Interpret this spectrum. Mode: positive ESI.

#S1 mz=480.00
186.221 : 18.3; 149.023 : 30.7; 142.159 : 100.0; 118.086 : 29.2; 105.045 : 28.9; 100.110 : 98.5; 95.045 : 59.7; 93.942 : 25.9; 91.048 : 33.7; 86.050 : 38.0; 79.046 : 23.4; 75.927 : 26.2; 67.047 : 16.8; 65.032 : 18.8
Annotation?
Unassigned. Retention time: 12.6 min.

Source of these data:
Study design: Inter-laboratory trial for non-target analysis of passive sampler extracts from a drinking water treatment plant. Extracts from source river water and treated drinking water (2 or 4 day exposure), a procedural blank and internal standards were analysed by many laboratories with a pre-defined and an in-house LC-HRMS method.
Method: in-house method, reversed-phase LC-HRMS
Run type: blank
MassIVE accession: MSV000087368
